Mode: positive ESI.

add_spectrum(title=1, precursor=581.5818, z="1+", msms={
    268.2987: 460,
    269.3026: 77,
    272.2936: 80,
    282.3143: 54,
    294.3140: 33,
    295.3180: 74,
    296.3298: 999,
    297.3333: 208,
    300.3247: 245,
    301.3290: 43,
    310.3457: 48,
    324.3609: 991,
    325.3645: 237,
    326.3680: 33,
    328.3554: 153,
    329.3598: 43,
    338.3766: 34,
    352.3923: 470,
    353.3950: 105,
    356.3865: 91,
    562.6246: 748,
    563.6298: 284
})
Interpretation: Ion formula probably C38H77O3+. Another ion of the same compound would help confirm this. RT 69.0 min.

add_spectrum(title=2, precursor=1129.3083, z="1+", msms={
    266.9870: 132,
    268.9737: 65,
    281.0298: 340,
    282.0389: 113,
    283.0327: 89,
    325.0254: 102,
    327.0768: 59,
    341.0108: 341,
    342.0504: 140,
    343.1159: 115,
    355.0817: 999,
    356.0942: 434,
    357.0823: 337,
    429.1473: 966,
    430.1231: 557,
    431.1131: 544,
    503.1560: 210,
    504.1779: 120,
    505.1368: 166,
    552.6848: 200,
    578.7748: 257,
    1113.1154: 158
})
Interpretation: Likely siloxane background ion. A better scan would help confirm this. Estimated probability 0.93. RT 69.1 min.

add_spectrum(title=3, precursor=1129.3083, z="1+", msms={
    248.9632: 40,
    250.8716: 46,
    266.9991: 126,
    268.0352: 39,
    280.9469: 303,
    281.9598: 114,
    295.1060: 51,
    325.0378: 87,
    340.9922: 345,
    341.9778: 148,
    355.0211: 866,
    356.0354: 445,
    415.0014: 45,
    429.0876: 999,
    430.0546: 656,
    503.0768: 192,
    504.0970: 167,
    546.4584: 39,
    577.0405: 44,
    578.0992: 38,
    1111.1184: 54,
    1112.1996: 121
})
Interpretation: Likely siloxane background ion. A better scan would help confirm this. Estimated probability 0.93. RT 69.1 min.

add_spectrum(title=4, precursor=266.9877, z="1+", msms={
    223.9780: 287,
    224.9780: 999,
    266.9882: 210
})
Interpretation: Likely inorganic or metal-containing ion. Estimated probability 0.80. RT 69.1 min.

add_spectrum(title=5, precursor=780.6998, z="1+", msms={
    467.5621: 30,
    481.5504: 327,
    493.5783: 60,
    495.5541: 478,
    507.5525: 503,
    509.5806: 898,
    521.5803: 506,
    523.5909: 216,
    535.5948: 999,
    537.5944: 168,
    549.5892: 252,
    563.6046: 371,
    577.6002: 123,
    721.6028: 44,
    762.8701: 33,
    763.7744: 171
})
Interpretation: Ion formula C48H94NO6+; adduct and structure open. A better scan would help confirm this. RT 69.2 min.

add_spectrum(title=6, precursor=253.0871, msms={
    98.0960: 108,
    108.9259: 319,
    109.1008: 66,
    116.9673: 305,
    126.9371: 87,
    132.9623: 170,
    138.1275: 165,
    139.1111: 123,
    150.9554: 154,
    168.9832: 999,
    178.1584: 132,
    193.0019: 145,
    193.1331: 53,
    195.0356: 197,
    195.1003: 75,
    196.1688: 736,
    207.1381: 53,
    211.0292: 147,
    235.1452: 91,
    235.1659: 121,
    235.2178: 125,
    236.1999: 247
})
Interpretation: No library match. No formula scored well. Low-mass fragments fit 139.1111 C9H15O+, 109.1008 C8H13+. RT 69.3 min.

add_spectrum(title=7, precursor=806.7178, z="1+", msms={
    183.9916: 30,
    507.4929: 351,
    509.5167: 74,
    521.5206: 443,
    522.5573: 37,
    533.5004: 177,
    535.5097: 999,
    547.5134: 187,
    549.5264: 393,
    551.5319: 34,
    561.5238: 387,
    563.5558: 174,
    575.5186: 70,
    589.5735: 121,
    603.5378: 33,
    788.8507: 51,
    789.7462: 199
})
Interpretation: Ion formula C50H96NO6+; adduct and structure open. A better scan would help confirm this. RT 69.3 min.

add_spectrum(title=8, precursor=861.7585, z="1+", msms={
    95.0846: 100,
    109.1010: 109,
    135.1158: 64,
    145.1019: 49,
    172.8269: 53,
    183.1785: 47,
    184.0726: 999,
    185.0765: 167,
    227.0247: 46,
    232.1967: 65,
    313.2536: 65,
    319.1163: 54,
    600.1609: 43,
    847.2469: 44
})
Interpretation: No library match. No formula scored well. Low-mass fragments fit 135.1158 C10H15+, 109.1010 C8H13+, 95.0846 C7H11+. RT 69.8 min.

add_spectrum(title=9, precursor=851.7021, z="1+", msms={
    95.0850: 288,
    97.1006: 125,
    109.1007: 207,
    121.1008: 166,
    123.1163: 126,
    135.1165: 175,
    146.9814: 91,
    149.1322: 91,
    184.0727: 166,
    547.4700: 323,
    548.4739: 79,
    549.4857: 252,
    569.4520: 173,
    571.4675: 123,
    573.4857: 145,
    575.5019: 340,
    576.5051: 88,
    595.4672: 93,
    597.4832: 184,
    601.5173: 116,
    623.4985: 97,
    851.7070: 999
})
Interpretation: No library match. No formula scored well. Low-mass fragments fit 149.1322 C11H17+, 135.1165 C10H15+, 123.1163 C9H15+, 121.1008 C9H13+, 109.1007 C8H13+, 97.1006 C7H13+, 95.0850 C7H11+. RT 69.9 min.

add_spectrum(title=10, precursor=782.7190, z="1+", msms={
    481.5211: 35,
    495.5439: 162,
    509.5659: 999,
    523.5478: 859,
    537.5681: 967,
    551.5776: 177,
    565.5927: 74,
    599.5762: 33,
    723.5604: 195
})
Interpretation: Ion formula probably C48H96NO6+. RT 70.0 min.

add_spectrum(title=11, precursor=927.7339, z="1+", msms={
    351.3111: 173,
    577.6298: 95,
    580.6567: 34,
    599.6426: 999,
    600.5840: (151, "C41H76O2+•"),
    623.6649: 51,
    645.6180: (859, "C43H81O3+"),
    646.5755: 144,
    649.6170: 46,
    671.6345: 895,
    672.6222: 145,
    909.9473: 56
})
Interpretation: Ion formula probably C59H100NaO6+. RT 70.3 min.

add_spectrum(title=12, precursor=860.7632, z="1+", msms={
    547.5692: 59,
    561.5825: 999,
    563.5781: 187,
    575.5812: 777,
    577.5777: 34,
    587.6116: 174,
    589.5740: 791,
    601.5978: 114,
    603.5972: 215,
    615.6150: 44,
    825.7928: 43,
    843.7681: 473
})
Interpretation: Ion formula probably C54H102NO6+. RT 70.3 min.

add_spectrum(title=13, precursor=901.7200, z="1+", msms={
    95.0850: (19, "C7H11+"),
    109.1007: (12, "C8H13+"),
    123.1164: 8,
    184.0729: 16,
    239.2364: (21, "C16H31O+"),
    351.2283: (88, "C22H32NaO2+"),
    352.2312: 11,
    551.5012: 143,
    552.5048: 35,
    573.4838: 98,
    574.4865: 25,
    595.4711: 8,
    617.4525: (20, "C39H62NaO4+"),
    623.5015: (111, "C41H67O4+"),
    624.5049: 32,
    645.4835: (263, "C41H66NaO4+"),
    646.4866: 77,
    673.5135: (16, "C43H70NaO4+"),
    901.7213: (999, "precursor")
})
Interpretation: Ion formula probably C57H98NaO6+. RT 70.3 min.

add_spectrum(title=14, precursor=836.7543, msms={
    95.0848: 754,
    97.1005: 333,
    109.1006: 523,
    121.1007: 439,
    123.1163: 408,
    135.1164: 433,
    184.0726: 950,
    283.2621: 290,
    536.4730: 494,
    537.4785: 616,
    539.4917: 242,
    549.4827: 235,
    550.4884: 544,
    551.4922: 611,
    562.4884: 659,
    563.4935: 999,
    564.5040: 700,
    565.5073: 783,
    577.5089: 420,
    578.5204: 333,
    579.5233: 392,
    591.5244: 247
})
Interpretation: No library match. No formula scored well. Low-mass fragments fit 135.1164 C10H15+, 123.1163 C9H15+, 121.1007 C9H13+, 109.1006 C8H13+, 97.1005 C7H13+, 95.0848 C7H11+. RT 70.4 min.

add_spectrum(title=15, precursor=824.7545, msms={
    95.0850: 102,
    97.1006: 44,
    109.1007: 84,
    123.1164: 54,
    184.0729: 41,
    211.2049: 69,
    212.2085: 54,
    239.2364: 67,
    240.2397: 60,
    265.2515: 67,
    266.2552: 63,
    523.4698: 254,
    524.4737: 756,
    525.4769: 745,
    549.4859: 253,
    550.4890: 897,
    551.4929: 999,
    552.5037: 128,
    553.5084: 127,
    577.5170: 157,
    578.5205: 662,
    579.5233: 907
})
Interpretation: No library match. No formula scored well. Low-mass fragments fit 123.1164 C9H15+, 109.1007 C8H13+, 95.0850 C7H11+. RT 70.4 min.

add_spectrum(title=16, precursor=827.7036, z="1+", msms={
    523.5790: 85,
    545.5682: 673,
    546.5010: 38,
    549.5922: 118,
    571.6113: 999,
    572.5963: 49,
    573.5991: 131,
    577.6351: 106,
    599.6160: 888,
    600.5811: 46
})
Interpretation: Ion formula C51H96NaO6+; adduct and structure open. A better scan would help confirm this. RT 70.5 min.

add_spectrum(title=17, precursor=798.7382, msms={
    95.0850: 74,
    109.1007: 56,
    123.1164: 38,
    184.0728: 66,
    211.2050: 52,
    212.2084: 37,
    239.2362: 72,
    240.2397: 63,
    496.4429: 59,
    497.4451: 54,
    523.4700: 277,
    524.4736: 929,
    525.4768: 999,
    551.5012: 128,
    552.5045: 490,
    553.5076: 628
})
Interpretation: Ion formula probably C49H98NO6+. What was isolated is the M+2 isotope of that ion. RT 70.5 min.

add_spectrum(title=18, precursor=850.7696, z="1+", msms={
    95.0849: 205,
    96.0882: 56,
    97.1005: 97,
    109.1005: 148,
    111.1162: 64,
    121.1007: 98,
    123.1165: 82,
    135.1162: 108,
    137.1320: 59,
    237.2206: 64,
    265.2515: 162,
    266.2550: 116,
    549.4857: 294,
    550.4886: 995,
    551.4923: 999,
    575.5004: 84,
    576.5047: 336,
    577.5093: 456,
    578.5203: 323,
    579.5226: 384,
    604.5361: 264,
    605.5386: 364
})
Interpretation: Ion formula probably C53H102NO6+. What was isolated is the M+2 isotope of that ion. RT 70.5 min.

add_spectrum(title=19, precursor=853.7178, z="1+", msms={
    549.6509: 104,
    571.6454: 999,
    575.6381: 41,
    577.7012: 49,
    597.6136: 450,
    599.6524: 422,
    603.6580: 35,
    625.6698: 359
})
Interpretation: Ion formula C53H98NaO6+; adduct and structure open. A better scan would help confirm this. RT 70.6 min.

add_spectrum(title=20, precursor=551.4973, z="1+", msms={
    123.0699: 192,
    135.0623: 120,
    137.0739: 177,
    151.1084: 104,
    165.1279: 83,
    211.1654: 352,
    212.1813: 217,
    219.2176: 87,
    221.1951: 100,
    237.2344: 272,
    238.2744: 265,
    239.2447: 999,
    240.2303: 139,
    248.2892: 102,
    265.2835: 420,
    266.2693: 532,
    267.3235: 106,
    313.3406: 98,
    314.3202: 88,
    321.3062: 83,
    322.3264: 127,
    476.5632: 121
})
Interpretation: Ion formula probably C35H67O4+. A better scan would help confirm this. RT 70.6 min.

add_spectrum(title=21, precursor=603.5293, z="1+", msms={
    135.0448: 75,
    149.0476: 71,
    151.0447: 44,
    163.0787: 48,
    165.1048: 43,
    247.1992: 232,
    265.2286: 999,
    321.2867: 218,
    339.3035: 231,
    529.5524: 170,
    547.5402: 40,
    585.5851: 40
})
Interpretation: Ion formula C39H71O4+; adduct and structure open. A better scan would help confirm this. Much of the strong signal is not assigned to this ion. RT 70.6 min.

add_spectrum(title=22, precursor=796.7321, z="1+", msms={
    495.5499: (125, "C34H71O+"),
    523.5684: 999,
    551.5757: (622, "C37H75O2+"),
    579.6063: (55, "C39H79O2+")
})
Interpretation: Ion formula probably C49H98NO6+. Estimated probability 0.86. RT 70.7 min.

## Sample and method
Source: Homo sapiens
Instrument: LTQ Orbitrap Velos
Preparation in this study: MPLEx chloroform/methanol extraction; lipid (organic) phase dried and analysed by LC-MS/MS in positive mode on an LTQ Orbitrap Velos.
Sample: material: Calu-3 2B4 cells; method: lipidomics, positive mode; time: 7 hours; treatment: mock infection
Project: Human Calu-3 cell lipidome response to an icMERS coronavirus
Keywords: omics, lipidomics, MERS-CoV, CoronaMassKB
